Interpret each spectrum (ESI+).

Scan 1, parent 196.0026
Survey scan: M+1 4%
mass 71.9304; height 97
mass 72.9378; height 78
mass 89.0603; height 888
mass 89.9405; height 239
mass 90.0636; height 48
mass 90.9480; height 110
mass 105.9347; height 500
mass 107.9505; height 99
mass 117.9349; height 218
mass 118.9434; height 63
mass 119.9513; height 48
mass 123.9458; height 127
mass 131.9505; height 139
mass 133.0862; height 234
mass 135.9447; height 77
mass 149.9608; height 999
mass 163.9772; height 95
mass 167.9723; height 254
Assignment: Likely inorganic or metal-containing ion. Observed at 280 s. Energy setting: 30.

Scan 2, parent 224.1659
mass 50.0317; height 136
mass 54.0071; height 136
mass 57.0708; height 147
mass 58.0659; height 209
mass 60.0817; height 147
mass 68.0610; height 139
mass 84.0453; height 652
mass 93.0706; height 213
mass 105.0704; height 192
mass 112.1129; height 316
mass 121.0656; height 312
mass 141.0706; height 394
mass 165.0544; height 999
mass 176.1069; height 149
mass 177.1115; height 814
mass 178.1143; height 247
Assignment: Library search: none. No formula scored well. Low-mass fragments fit 121.0656 C8H9O+, 112.1129 C7H14N+, 105.0704 C8H9+, 93.0706 C7H9+. Observed at 280 s. Energy setting: 30.

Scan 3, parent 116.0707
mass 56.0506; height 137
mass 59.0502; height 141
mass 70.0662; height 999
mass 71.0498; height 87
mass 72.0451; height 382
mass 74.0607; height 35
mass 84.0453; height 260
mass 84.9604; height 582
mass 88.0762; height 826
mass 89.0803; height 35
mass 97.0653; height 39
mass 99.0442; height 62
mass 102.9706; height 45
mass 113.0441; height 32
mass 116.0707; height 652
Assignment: Ion formula probably C5H10NO2+. Possibly formed in the source. Observed at 281 s. Energy setting: 30.
Peaks: m/z 116.0707 precursor | m/z 99.0442 C5H7O2+ (NH3 lost) | m/z 88.0762 C4H10NO+ (CO lost) | m/z 84.0453 C4H6NO+ (CH4O lost) | m/z 72.0451 C3H6NO+ (C2H4O lost) | m/z 71.0498 C4H7O+ (CH3NO lost) | m/z 70.0662 C4H8N+ (CH2O2 lost) | m/z 59.0502 C3H7O+ (C2H3NO lost) | m/z 56.0506 C3H6N+ (C2H4O2 lost)

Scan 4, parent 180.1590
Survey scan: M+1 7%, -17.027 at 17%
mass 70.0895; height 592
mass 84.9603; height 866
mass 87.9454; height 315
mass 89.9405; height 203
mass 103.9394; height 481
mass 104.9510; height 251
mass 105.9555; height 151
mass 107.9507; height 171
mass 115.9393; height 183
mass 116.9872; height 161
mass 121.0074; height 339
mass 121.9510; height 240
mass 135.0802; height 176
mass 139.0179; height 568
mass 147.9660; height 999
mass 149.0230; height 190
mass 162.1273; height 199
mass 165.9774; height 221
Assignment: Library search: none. No formula scored well. Observed at 281 s. Energy setting: 30.

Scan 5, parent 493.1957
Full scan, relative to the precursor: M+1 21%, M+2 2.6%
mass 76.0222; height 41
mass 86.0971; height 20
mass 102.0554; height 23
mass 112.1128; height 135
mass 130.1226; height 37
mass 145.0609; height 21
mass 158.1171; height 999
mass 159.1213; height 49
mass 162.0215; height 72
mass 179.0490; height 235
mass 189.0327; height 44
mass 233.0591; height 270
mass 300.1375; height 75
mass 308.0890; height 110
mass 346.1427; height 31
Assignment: Ion formula probably C19H33N4O9S+. Observed at 281 s. Energy setting: 30.
Peaks: m/z 112.1128 C7H14N+ | m/z 76.0222 C2H6NS+

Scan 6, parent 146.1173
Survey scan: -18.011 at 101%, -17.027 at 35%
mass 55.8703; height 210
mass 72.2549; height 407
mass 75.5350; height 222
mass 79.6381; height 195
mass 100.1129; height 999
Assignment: Ion formula C7H16NO2+; adduct and structure open. This scan alone may not settle the call. Some main peaks are unassigned, so the spectrum may be mixed. Observed at 281 s. Energy setting: 30.

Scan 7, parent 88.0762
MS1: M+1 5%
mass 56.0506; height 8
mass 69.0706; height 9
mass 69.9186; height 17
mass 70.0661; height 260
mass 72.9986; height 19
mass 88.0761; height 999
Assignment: Ion formula C4H10NO+; adduct and structure open. Observed at 283 s. Energy setting: 30.
Possible structures (probability): Diethanolamine, OCCNCCO as [M+H-H2O]+ 0.28 | 1,2-dimethylaziridin-2-ol, CN1CC1(C)O as [M+H]+ 0.05 | 2-(1-Aziridinyl)ethanol, OCCN1CC1 as [M+H]+ 0.04 | not listed 0.63
Peaks: m/z 88.0761 precursor | m/z 70.0661 C4H8N+ (H2O lost)

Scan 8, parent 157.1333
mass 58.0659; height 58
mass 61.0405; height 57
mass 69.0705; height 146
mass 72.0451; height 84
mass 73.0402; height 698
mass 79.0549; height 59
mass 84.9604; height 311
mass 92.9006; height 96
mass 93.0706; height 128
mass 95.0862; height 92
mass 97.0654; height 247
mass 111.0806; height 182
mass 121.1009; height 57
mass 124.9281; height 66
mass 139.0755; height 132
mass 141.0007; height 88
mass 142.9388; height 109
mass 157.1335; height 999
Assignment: Ion C8H17N2O+, likely [M+H]+ of C8H16N2O; structure open. Observed at 284 s. Energy setting: 30.
Peaks: m/z 157.1335 precursor | m/z 111.0806 C7H11O+ (CH6N2 lost) | m/z 97.0654 C6H9O+ (C2H8N2 lost) | m/z 95.0862 C7H11+ (CH6N2O lost) | m/z 93.0706 C7H9+ (CH8N2O lost) | m/z 79.0549 C6H7+ (C2H10N2O lost) | m/z 73.0402 C2H5N2O+ (C6H12 lost) | m/z 72.0451 C3H6NO+ (C5H11N lost) | m/z 69.0705 C5H9+ (C3H8N2O lost) | m/z 58.0659 C3H8N+ (C5H9NO lost)

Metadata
Organism: Homo sapiens
Acquired on: Agilent 6545 QTOF
Strain: MDA-MB-231
Genotype: control (empty vector)
Extract: 80% methanol
Material: breast cancer cells
Sample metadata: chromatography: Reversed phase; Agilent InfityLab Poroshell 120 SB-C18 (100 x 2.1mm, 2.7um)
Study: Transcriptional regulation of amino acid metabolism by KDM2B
